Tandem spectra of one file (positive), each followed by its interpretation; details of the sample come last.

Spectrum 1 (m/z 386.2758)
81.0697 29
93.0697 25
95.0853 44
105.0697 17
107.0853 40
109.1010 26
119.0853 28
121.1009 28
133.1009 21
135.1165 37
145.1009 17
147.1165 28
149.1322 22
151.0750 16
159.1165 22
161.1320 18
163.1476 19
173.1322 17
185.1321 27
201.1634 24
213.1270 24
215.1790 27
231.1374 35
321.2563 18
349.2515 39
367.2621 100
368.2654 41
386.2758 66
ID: The ion is C25H37O3+. What was isolated is the M+1 isotope of that ion. Estimated probability 0.96. tR 4.9 min.

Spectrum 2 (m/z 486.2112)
86.0963 16
91.0540 15 C7H7+
93.0697 10 C7H9+
107.0489 11 C7H7O+
119.0853 42 C9H11+
125.0232 9 C6H5O3+
147.0802 21 C10H11O+
156.1017 18 C8H14NO2+
159.0802 8 C11H11O+
168.1016 22 C9H14NO2+
182.1174 8 C10H16NO2+
194.1173 10 C11H16NO2+
207.0645 12 C11H11O4+
208.1328 9 C12H18NO2+
272.1640 33 C17H22NO2+
285.1115 13 C17H17O4+
287.1633 10 C18H23O3+
316.1896 12 C19H26NO3+
322.1278 28 C16H20NO6+
329.0653 8 C17H13O7+
334.0080 19
343.0201 9
390.0704 100
422.1960 8 C25H28NO5+ loss of CH2O2 + H2O
440.2056 46 C25H30NO6+ loss of CH2O2
441.2085 8
446.1330 80
468.2011 38 C26H30NO7+ loss of H2O
ID: Tentative composition C26H32NO8+. A better scan would help confirm this. Estimated probability 0.86. tR 5.0 min.

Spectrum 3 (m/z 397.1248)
84.0442 14
102.0548 14
105.0696 10 C8H9+
133.0258 14 C6H6NaO2+
145.1009 9 C11H13+
147.1165 9 C11H15+
152.0339 18
159.1165 17 C12H15+
166.0857 10
170.0444 22
173.1320 22 C13H17+
188.0550 40
201.1633 14
204.0777 100 C12H12O3+•
210.1121 14
227.0674 18 C12H12NaO3+
227.1790 15
229.1944 22
237.1633 9
255.1736 8
293.1140 21 C17H18NaO3+
315.1219 44 C18H19O5+ loss of C2H3NaO2
326.2103 9
336.1949 11
337.1037 57 C18H18NaO5+ loss of C2H4O2
354.2053 15
370.2369 31
380.2208 16
ID: Tentative composition C20H22NaO7+. Estimated probability 0.82. tR 5.0 min.

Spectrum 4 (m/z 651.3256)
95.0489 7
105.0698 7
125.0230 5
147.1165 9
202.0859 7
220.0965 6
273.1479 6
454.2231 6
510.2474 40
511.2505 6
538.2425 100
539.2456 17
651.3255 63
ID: Formula candidates: C36H47N2O9+ (88% of fragment height). Small ions: 147.1165 C11H15+, 125.0230 C6H5O3+, 105.0698 C8H9+, 95.0489 C6H7O+. tR 5.0 min.

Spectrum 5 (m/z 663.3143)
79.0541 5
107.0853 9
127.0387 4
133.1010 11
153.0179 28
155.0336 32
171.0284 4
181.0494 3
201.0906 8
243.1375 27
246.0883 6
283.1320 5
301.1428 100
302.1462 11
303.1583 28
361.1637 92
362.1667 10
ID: Small ions: 155.0336 C7H7O4+, 133.1010 C10H13+, 107.0853 C8H11+. tR 5.1 min.

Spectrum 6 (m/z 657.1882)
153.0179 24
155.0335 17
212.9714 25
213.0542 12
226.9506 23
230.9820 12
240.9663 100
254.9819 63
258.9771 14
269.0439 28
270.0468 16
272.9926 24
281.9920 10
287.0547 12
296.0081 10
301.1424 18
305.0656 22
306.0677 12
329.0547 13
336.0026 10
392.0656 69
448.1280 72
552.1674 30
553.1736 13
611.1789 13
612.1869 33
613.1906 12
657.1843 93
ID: Small ions: 155.0335 C7H7O4+. tR 5.1 min.

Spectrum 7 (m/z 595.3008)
86.0963 25 C5H12N+
95.0490 6 C6H7O+
105.0697 11 C8H9+
107.0852 7 C8H11+
133.1008 5 C10H13+
147.1166 16 C11H15+
156.1016 79 C8H14NO2+
272.0797 8
309.1118 19 C19H17O4+
327.1218 54 C19H19O5+
378.2055 8 C24H28NO3+
388.1520 5
394.2001 21 C24H28NO4+
396.2160 25 C24H30NO4+
397.2036 7
412.2108 71 C24H30NO5+
413.2137 11
422.1965 9 C25H28NO5+
424.2133 6
429.1079 6
440.2053 26 C25H30NO6+
464.2057 11 C27H30NO6+
482.2152 7 C27H32NO7+
536.1948 32
559.1954 5
559.2797 6 C33H39N2O6+ loss of 2 H2O
577.2921 18
595.3004 100 precursor
ID: C33H43N2O8+; most likely C33H42N2O8 as [M+H]+. No structure assigned. Estimated probability 0.82. tR 5.1 min.

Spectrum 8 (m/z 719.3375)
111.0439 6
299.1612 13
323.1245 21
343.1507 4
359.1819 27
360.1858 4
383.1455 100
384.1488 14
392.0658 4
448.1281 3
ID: Small ions: 111.0439 C6H7O2+. tR 5.1 min.

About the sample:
Sample origin: Alternaria
Acquired on: Q Exactive
Study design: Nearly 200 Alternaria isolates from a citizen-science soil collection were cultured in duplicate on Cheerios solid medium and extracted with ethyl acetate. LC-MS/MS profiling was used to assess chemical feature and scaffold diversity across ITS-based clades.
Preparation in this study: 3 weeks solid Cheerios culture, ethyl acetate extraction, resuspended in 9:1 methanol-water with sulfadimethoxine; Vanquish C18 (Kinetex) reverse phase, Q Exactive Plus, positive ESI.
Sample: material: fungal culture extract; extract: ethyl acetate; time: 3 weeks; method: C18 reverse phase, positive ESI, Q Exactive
Dataset: Chemical and Genetic Fungal Diversity
MassIVE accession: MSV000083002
